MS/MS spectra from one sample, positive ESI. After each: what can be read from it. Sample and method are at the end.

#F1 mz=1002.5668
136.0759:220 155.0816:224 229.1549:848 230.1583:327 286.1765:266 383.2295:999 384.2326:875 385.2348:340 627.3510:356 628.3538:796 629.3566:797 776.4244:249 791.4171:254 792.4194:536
C52H76N9O11+; most likely C52H75N9O11 as [M+H]+. No structure assigned. This scan alone may not settle the call. (p = 0.75). It comes off at 448 s.
Peaks: 791.4171 C36H57N9O11+•; 229.1549 C11H21N2O3+; 155.0816 C7H11N2O2+; 136.0759 C8H10NO+

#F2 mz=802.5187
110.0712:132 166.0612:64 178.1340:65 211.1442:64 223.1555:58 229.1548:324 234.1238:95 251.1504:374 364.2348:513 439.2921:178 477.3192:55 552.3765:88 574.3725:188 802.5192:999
Tentatively CC(C)CC(N)C(=O)NC(Cc1cnc[nH]1)C(=O)NC(CC(C)C)C(=O)N1CCCC1C(=O)NC(CC(C)C)C(=O)N1CCCC1C(=O)NC(CC(C)C)C(=O)O or a related isomer (C40H67N9O8, [M+H]+). Class: Polypeptides. (p = 0.57). It comes off at 453 s.
Peaks: 802.5192 C40H68N9O8+ precursor; 574.3725 C33H52NO7+; 364.2348 C18H30N5O3+; 251.1504 C12H19N4O2+; 234.1238 C12H16N3O2+; 229.1548 C11H21N2O3+; 223.1555 C11H19N4O+; 211.1442 C11H19N2O2+; 178.1340 C10H16N3+; 166.0612 C7H8N3O2+; 110.0712 C5H8N3+
Candidates for C40H67N9O8 [M+H]+, with the chance of each: CC(C)CC(N)C(=O)NC(Cc1cnc[nH]1)C(=O)NC(CC(C)C)C(=O)N1CCCC1C(=O)NC(CC(C)C)C(=O)N1CCCC1C(=O)NC(CC(C)C)C(=O)O, p=0.57; something else, p=0.43

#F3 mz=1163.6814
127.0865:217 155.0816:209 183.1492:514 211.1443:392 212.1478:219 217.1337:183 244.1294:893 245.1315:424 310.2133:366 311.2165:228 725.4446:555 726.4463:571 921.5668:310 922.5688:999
Small ions: 155.0816 C7H11N2O2+, 127.0865 C6H11N2O+. It comes off at 459 s.

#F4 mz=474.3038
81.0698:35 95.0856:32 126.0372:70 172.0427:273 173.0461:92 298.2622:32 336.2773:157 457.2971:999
Ion formula probably C28H44NO3S+. This ion alone may not settle the call. It comes off at 474 s.

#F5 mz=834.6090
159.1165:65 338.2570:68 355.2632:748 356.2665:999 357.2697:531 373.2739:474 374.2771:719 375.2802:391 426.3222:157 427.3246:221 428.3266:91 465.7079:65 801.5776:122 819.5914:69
Ion formula probably C48H84NO10+. It comes off at 479 s.

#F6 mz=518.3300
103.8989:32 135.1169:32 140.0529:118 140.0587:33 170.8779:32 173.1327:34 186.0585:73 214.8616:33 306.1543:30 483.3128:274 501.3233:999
Ion formula probably C30H48NO4S+. This scan alone may not settle the call. It comes off at 486 s.

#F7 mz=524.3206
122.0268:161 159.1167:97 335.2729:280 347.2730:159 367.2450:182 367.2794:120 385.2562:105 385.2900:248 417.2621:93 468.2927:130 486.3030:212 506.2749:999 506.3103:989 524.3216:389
Precursor loses H2O to 506.3103. Small ions: 159.1167 C12H15+. It comes off at 486 s.

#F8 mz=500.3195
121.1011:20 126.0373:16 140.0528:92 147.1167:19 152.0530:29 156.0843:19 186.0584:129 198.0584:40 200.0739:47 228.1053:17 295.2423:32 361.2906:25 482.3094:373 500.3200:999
Ion formula probably C30H46NO3S+. This ion alone may not settle the call. (p = 0.78). It comes off at 488 s.
Peaks: 500.3200 C30H46NO3S+ precursor; 482.3094 C30H44NO2S+ loss of H2O; 295.2423 C22H31+; 228.1053 C11H18NO2S+; 200.0739 C9H14NO2S+; 198.0584 C9H12NO2S+; 186.0584 C8H12NO2S+; 156.0843 C8H14NS+; 152.0530 C8H10NS+; 147.1167 C11H15+; 140.0528 C7H10NS+; 126.0373 C6H8NS+; 121.1011 C9H13+

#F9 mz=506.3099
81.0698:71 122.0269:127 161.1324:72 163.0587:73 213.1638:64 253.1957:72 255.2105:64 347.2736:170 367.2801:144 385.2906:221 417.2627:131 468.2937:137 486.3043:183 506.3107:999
Precursor loses HF to 486.3043. Small ions: 161.1324 C12H17+, 81.0698 C6H9+. It comes off at 489 s.

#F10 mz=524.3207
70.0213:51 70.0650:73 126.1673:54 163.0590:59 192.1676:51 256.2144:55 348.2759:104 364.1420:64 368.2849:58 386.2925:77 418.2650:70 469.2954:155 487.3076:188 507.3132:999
Small ions: 70.0650 C4H8N+. It comes off at 490 s.

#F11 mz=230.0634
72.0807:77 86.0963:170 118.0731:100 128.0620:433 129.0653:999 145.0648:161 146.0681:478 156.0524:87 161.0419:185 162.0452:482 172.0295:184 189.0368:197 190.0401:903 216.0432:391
Composition C13H12NOS+; not identified further. This scan alone may not settle the call. Much of the strong signal is not assigned to this ion. It comes off at 542 s.

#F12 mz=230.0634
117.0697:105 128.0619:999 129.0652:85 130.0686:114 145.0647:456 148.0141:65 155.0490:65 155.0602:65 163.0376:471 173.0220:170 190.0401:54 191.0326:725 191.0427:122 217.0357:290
Composition C13H12NOS+; not identified further. This scan alone may not settle the call. Much of the strong signal is not assigned to this ion. It comes off at 543 s.

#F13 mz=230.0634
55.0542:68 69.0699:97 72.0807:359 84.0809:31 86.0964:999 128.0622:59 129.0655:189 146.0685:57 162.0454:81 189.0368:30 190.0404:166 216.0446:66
Composition C13H12NOS+; not identified further. This scan alone may not settle the call. It comes off at 547 s.

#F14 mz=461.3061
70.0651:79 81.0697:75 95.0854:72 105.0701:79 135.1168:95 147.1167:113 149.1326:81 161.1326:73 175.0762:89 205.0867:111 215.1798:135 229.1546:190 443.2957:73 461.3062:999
Precursor loses H2O to 443.2957. Small ions: 161.1326 C12H17+, 149.1326 C11H17+, 147.1167 C11H15+, 135.1168 C10H15+, 105.0701 C8H9+, 95.0854 C7H11+, 81.0697 C6H9+, 70.0651 C4H8N+. It comes off at 564 s.

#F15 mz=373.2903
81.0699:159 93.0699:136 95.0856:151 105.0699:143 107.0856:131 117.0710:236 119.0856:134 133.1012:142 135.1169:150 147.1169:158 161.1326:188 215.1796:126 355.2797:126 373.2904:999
Precursor loses H2O to 355.2797. Small ions: 161.1326 C12H17+, 147.1169 C11H15+, 135.1169 C10H15+, 133.1012 C10H13+, 119.0856 C9H11+, 107.0856 C8H11+, 105.0699 C8H9+, 95.0856 C7H11+, 93.0699 C7H9+, 81.0699 C6H9+. It comes off at 568 s.

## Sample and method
Organism or sample type: Bifidobacterium longum
Mass spectrometer: Orbitrap Fusion Lumos
Preparation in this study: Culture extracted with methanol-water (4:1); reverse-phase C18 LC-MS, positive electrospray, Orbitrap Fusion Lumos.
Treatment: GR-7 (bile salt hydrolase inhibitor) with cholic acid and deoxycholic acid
Extract: methanol-water (4:1)
Time: 8 hours
Method: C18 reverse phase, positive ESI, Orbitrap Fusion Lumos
Material: culture
Title: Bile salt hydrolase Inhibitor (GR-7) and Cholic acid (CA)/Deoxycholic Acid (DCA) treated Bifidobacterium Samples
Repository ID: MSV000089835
